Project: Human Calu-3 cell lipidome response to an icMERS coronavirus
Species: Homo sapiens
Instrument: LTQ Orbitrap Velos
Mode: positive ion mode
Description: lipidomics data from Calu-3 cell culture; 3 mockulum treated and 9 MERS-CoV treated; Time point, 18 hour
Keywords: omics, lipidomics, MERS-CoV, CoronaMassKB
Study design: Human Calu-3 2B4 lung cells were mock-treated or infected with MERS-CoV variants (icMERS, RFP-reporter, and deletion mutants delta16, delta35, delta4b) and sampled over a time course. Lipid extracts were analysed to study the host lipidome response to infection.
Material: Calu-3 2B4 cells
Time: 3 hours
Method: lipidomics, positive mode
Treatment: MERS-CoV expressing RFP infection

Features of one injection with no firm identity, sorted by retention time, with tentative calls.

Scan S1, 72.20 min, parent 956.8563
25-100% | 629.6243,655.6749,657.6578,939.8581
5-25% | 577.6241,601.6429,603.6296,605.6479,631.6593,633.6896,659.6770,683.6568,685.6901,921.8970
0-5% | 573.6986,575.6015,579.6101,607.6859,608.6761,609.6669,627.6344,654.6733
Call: Tentative composition C61H114NO6+. Class: Glycerolipids.
Fragment ions: 633.6896 C44H89O+ | 655.6749 C46H87O+ | 683.6568 C46H85NO2+• | 939.8581 C61H113NO5+•

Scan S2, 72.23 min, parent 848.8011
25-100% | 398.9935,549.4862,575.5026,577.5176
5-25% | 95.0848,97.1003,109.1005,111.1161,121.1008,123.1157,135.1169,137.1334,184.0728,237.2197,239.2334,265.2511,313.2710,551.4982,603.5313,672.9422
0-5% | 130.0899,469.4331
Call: Tentative composition C54H106NO5+.
Fragment ions: 95.0848 C7H11+ | 97.1003 C7H13+ | 109.1005 C8H13+ | 111.1161 C8H15+ | 121.1008 C9H13+ | 123.1157 C9H15+ | 135.1169 C10H15+ | 184.0728 C9H12O4+• | 237.2197 C16H29O+ | 265.2511 C18H33O+ | 549.4862 C35H65O4+ | 577.5176 C37H69O4+

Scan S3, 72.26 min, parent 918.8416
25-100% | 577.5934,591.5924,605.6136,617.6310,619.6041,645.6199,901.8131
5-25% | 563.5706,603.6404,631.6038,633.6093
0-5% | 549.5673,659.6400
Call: Ion formula C58H112NO6+; adduct and structure open. A better scan would help confirm this.

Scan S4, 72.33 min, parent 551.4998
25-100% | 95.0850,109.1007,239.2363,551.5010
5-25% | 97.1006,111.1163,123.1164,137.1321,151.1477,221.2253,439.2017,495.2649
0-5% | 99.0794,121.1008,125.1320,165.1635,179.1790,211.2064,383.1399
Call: Ion formula C35H67O4+; adduct and structure open. Class: Glycerolipids.
Fragment ions: 95.0850 C7H11+ | 97.1006 C7H13+ | 109.1007 C8H13+ | 111.1163 C8H15+ | 123.1164 C9H15+ | 125.1320 C9H17+ | 137.1321 C10H17+ | 151.1477 C11H19+ | 165.1635 C12H21+ | 221.2253 C16H29+ | 239.2363 C16H31O+ | 551.5010 precursor

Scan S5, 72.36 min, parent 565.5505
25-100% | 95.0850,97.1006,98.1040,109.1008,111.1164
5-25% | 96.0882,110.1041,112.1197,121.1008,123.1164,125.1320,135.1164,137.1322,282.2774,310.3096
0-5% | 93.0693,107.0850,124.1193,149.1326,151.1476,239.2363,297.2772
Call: Small ions: 137.1322 C10H17+, 135.1164 C10H15+, 125.1320 C9H17+, 123.1164 C9H15+, 121.1008 C9H13+, 111.1164 C8H15+, 109.1008 C8H13+, 97.1006 C7H13+, 95.0850 C7H11+. Tentative formulas, best first: C37H73O3+ (score 0.32, explains 70%). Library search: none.

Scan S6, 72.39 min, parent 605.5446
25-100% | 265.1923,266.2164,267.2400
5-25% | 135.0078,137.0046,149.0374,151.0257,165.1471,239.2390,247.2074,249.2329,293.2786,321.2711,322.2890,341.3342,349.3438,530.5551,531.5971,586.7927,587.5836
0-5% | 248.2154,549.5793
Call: Tentative composition C39H73O4+. A better scan would help confirm this.

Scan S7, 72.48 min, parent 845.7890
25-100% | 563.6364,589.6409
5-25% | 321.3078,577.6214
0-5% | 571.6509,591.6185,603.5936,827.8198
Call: Tentative composition C55H105O5+. A better scan would help confirm this. Much of the strong signal is not assigned to this ion.

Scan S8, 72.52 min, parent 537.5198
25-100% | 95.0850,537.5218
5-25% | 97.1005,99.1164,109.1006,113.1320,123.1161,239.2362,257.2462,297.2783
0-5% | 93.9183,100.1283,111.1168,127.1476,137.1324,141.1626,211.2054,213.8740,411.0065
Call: Tentative formulas, best first: C35H69O3+ (score 0.90, explains 83%). Top candidate: [M+H]+ of C35H68O3. Assuming C35H69O3+: fragment formulas: 297.2783 C19H37O2+, 257.2462 C16H33O2+, 239.2362 C16H31O+, 211.2054 C14H27O+, 141.1626 C10H21+, 137.1324 C10H17+, 127.1476 C9H19+, 123.1161 C9H15+, 113.1320 C8H17+, 111.1168 C8H15+, 109.1006 C8H13+, 99.1164 C7H15+, 97.1005 C7H13+, 95.0850 C7H11+. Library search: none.

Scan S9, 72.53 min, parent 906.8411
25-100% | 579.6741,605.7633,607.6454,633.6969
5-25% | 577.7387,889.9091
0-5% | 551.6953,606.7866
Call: Tentative composition C57H112NO6+.

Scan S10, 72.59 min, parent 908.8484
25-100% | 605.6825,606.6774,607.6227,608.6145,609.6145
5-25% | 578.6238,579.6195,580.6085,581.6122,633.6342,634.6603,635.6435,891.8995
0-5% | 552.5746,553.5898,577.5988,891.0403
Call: Tentative composition C57H112NO6+. What was isolated is the M+2 isotope of that ion.

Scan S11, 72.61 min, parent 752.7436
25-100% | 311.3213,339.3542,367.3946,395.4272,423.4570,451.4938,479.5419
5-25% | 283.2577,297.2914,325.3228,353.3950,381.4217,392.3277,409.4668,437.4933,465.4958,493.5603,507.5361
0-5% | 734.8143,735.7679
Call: Tentative composition C48H98NO4+. A better scan would help confirm this.

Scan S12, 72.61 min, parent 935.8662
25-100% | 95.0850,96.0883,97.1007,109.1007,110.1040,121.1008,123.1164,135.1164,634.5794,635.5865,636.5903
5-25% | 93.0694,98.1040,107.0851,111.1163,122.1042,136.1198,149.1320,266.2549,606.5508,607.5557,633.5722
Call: Small ions: 149.1320 C11H17+, 135.1164 C10H15+, 123.1164 C9H15+, 121.1008 C9H13+, 111.1163 C8H15+, 109.1007 C8H13+, 107.0851 C8H11+, 97.1007 C7H13+, 95.0850 C7H11+, 93.0694 C7H9+. No formula scored well. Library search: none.

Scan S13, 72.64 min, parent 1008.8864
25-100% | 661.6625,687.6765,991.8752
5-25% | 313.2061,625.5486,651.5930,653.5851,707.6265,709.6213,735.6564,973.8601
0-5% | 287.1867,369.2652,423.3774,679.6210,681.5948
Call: Tentative composition C65H118NO6+.

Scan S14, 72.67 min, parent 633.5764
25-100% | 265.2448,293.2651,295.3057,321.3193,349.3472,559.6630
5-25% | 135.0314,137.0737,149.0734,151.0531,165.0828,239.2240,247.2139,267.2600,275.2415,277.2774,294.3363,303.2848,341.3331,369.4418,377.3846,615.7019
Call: Tentative composition C41H77O4+. A better scan would help confirm this.

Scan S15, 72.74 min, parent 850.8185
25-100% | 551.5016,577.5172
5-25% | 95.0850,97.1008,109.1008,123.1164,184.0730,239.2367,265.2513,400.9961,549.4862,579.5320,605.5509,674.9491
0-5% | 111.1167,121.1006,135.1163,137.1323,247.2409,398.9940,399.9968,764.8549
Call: Tentative composition C54H108NO5+. A better scan would help confirm this. Much of the strong signal is not assigned to this ion.
